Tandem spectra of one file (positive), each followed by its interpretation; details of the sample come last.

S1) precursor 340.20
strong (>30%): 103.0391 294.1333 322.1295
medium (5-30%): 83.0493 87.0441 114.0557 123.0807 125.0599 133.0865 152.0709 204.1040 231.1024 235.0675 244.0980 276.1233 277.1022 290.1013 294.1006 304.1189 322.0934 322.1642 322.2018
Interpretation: Low-mass fragments fit 152.0709 C8H10NO2+, 133.0865 C6H13O3+, 125.0599 C7H9O2+, 123.0807 C8H11O+, 114.0557 C5H8NO2+, 103.0391 C4H7O3+, 87.0441 C4H7O2+, 83.0493 C5H7O+. No confident formula. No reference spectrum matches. It comes off at 240 s.

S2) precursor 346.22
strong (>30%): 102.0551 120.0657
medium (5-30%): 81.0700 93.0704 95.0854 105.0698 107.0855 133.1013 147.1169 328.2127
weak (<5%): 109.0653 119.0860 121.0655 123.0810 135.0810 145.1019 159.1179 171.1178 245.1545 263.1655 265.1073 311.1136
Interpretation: Low-mass fragments fit 147.1169 C11H15+, 133.1013 C10H13+, 120.0657 C4H10NO3+, 107.0855 C8H11+, 105.0698 C8H9+, 102.0551 C4H8NO2+, 95.0854 C7H11+, 81.0700 C6H9+. No confident formula. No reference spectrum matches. It comes off at 243 s.

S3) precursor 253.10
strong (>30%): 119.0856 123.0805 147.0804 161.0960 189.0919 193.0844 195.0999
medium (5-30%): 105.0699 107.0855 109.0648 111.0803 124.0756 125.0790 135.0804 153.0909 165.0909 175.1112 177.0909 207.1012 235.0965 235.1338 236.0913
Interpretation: Low-mass fragments fit 135.0804 C9H11O+, 124.0756 C7H10NO+, 123.0805 C8H11O+, 119.0856 C9H11+, 111.0803 C7H11O+, 109.0648 C7H9O+, 107.0855 C8H11+, 105.0699 C8H9+. No confident formula. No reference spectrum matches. It comes off at 243 s.

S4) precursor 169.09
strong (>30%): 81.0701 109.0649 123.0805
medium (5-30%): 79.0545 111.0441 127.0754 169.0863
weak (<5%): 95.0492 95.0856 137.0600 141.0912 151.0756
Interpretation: No confident formula. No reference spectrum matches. It comes off at 244 s.

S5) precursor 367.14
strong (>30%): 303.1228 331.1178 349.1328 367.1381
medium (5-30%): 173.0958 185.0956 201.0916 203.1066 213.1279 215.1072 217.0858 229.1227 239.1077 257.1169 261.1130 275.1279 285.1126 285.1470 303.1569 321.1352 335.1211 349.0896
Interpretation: No confident formula. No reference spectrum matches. It comes off at 244 s.

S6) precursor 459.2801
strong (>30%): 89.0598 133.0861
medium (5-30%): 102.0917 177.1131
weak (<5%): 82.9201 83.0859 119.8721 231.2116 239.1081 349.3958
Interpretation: Low-mass fragments fit 133.0861 C6H13O3+, 102.0917 C5H12NO+, 89.0598 C4H9O2+. No confident formula. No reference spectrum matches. It comes off at 245 s.

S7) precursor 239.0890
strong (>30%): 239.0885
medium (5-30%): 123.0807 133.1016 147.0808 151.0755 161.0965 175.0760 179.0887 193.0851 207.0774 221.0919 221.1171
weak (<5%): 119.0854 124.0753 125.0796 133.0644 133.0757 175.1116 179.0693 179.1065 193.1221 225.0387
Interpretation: Low-mass fragments fit 133.0757 C8H9N2+, 123.0807 C8H11O+. No confident formula. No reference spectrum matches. It comes off at 248 s.

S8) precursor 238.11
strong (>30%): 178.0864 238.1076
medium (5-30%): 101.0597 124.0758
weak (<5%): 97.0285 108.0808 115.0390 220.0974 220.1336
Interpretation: Low-mass fragments fit 101.0597 C5H9O2+. No confident formula. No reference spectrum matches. It comes off at 249 s.

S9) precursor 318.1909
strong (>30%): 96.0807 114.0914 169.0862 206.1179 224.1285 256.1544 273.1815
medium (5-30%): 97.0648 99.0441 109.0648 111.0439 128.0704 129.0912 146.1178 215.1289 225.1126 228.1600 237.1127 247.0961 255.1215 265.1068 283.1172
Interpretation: Low-mass fragments fit 146.1178 C7H16NO2+, 129.0912 C7H13O2+, 114.0914 C6H12NO+, 111.0439 C6H7O2+, 109.0648 C7H9O+, 99.0441 C5H7O2+, 97.0648 C6H9O+, 96.0807 C6H10N+. No confident formula. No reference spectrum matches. It comes off at 249 s.

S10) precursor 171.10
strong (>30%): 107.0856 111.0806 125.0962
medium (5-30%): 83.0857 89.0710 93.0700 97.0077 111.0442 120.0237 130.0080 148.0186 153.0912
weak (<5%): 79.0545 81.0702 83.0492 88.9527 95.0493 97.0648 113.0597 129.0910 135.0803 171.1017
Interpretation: Low-mass fragments fit 125.0962 C8H13O+, 111.0806 C7H11O+, 111.0442 C6H7O2+, 107.0856 C8H11+, 93.0700 C7H9+, 83.0857 C6H11+. No confident formula. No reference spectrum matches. It comes off at 251 s.

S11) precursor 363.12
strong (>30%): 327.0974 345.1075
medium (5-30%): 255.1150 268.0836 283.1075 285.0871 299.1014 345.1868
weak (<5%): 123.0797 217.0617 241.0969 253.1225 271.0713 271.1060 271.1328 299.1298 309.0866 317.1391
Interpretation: No confident formula. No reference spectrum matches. It comes off at 252 s.

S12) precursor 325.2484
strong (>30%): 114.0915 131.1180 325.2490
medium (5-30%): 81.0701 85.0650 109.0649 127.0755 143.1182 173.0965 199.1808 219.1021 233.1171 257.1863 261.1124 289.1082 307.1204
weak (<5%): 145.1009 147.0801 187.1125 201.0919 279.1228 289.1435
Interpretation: Low-mass fragments fit 143.1182 C7H15N2O+, 131.1180 C6H15N2O+, 127.0755 C7H11O2+, 114.0915 C6H12NO+, 109.0649 C7H9O+, 85.0650 C5H9O+, 81.0701 C6H9+. No confident formula. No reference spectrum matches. It comes off at 255 s.

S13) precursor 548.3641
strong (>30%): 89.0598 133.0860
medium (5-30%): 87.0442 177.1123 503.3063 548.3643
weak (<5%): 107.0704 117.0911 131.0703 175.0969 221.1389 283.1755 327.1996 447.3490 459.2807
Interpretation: Low-mass fragments fit 133.0860 C6H13O3+, 89.0598 C4H9O2+, 87.0442 C4H7O2+. No confident formula. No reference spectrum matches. It comes off at 255 s.

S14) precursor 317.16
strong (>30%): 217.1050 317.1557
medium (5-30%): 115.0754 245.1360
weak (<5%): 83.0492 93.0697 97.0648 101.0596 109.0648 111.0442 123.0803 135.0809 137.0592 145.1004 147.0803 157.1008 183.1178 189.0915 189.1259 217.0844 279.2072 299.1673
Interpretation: Low-mass fragments fit 115.0754 C6H11O2+, 111.0442 C6H7O2+, 109.0648 C7H9O+, 101.0596 C5H9O2+, 97.0648 C6H9O+, 93.0697 C7H9+, 83.0492 C5H7O+. No confident formula. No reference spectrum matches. It comes off at 256 s.

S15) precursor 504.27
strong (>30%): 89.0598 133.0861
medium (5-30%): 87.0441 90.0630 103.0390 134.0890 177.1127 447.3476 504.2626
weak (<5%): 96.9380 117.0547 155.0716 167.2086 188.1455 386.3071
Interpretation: Low-mass fragments fit 133.0861 C6H13O3+, 103.0390 C4H7O3+, 89.0598 C4H9O2+, 87.0441 C4H7O2+. No confident formula. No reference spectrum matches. It comes off at 256 s.

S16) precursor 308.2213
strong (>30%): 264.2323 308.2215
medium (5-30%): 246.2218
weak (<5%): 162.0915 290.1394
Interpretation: No confident formula. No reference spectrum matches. It comes off at 256 s.

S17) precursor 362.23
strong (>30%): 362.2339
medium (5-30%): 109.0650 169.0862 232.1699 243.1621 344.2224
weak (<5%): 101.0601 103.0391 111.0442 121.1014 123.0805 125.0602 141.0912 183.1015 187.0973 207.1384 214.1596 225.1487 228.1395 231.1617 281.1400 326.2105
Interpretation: Low-mass fragments fit 141.0912 C8H13O2+, 125.0602 C7H9O2+, 123.0805 C8H11O+, 121.1014 C9H13+, 109.0650 C7H9O+, 103.0391 C4H7O3+, 101.0601 C5H9O2+. No confident formula. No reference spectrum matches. It comes off at 256 s.

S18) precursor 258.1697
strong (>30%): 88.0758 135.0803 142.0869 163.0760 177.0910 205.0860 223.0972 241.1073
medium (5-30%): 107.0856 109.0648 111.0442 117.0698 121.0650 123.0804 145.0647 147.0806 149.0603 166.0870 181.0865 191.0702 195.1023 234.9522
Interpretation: Low-mass fragments fit 142.0869 C7H12NO2+, 123.0804 C8H11O+, 111.0442 C6H7O2+, 109.0648 C7H9O+, 107.0856 C8H11+, 88.0758 C4H10NO+. No confident formula. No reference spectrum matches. It comes off at 257 s.

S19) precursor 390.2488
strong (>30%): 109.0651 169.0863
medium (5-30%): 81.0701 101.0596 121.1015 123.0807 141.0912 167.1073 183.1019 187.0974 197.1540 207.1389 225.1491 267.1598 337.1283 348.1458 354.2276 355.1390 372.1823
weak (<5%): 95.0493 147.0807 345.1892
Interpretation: Low-mass fragments fit 167.1073 C10H15O2+, 141.0912 C8H13O2+, 123.0807 C8H11O+, 121.1015 C9H13+, 109.0651 C7H9O+, 101.0596 C5H9O2+, 81.0701 C6H9+. No confident formula. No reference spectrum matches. It comes off at 258 s.

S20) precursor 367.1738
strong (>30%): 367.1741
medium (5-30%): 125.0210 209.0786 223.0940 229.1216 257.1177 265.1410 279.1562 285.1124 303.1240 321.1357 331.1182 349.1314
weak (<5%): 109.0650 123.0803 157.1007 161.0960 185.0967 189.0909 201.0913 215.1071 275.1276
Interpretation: Low-mass fragments fit 157.1007 C12H13+, 123.0803 C8H11O+, 109.0650 C7H9O+. No confident formula. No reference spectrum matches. It comes off at 258 s.

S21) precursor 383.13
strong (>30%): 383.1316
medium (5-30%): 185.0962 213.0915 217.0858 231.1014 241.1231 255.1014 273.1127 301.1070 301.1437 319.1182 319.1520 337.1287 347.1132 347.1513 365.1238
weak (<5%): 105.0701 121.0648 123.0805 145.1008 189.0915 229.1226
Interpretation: Low-mass fragments fit 145.1008 C11H13+, 123.0805 C8H11O+, 121.0648 C8H9O+, 105.0701 C8H9+. No confident formula. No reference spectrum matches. It comes off at 259 s.

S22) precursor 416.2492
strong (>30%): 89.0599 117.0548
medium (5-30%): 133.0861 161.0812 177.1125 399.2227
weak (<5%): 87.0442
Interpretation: Low-mass fragments fit 161.0812 C7H13O4+, 133.0861 C6H13O3+, 117.0548 C5H9O3+, 89.0599 C4H9O2+. No confident formula. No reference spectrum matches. It comes off at 260 s.

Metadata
Sample origin: Pseudo-nitzschia multiseries
Acquired on: Q-Exactive
Extract: filtered (DOM)
Material: culture dissolved organic matter
Data set: Pseudonitzschia Metabolomes
